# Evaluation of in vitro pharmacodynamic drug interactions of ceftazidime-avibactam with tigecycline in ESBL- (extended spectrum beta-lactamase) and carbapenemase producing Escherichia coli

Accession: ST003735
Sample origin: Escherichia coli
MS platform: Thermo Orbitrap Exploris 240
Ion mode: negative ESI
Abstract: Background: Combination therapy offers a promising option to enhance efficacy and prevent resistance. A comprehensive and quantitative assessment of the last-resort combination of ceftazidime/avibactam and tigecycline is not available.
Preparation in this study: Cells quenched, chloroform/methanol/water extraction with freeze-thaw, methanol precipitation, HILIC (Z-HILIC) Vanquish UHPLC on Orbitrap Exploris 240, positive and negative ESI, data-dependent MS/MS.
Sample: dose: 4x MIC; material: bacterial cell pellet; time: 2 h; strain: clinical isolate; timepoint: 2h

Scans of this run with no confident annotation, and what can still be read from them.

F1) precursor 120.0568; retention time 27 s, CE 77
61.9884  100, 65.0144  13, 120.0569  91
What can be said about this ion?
The ion is C6H6N3-. A better scan would help confirm this.

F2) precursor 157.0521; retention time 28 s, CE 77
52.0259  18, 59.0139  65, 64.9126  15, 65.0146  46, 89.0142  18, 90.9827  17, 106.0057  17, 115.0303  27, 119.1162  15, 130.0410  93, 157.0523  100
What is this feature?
C8H5N4-; most likely C8H6N4 as [M-H]-. No structure assigned. (p = 0.90) The spectrum may be mixed.
Chance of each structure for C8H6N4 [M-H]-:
- [3-(cyanoamino)phenyl]cyanamide, N#CNc1cccc(NC#N)c1 0.05
- [2-(cyanoamino)phenyl]cyanamide, N#CNc1ccccc1NC#N 0.05
- quinoxaline-2,3-diimine, N=C1N=c2ccccc2=NC1=N 0.05
- [4-(cyanoamino)phenyl]cyanamide, N#CNc1ccc(NC#N)cc1 0.04
- none of these 0.81
Fragment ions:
- 65.0146 C3HN2- (C5H4N2 lost)
- 130.0410 C7H4N3- (HCN lost)
- 157.0523 C8H5N4- precursor

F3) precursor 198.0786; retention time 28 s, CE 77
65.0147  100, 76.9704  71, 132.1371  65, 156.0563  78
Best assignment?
C10H8N5-; most likely C10H9N5 as [M-H]-. No structure assigned. (p = 0.72).
Chance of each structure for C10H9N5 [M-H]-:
- 4-(1H-pyrrol-2-yl)-1H-imidazo[4,5-c]pyridin-2-amine, Nc1nc2c(-c3ccc[nH]3)nccc2[nH]1 0.11
- 4,8-dihydroimidazo[4,5-b]indole-7-carboximidamide, N=C(N)C1=CC=c2[nH]c3c(c2C1)N=CN=3 0.03
- none of these 0.86
Fragment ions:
- 65.0147 C3HN2- (C7H7N3 lost)
- 156.0563 C9H6N3- (CH2N2 lost)

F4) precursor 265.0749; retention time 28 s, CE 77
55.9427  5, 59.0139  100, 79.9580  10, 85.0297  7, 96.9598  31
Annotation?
C10H17O6S-; most likely C10H18O6S as [M-H]-. No structure assigned. A better scan would help confirm this. (p = 0.79).
Fragment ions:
- 59.0139 C2H3O2-
- 85.0297 C4H5O2- (C6H12O4S lost)
- 96.9598 HO4S- (C10H16O2 lost)

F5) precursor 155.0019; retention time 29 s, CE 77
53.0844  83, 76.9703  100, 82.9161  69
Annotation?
Tentative composition C3H7O5S-.

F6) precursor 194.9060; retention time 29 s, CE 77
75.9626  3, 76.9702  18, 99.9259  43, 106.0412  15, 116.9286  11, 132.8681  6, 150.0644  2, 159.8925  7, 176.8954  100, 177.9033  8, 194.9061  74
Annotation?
Reads as inorganic or metal-containing ion. (p = 0.80)

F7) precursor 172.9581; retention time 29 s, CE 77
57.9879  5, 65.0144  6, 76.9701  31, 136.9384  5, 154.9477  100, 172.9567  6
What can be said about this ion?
Tentative composition C2H5O5S2-. A better scan would help confirm this. (p = 0.70).
Fragment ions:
- 76.9701 CHO2S- (CH4O3S lost)
- 154.9477 C2H3O4S2- (H2O lost)
- 172.9567 C2H5O5S2- precursor

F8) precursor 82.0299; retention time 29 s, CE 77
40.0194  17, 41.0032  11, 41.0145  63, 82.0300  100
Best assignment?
Tentative composition C4H4NO-. The spectrum may be mixed.
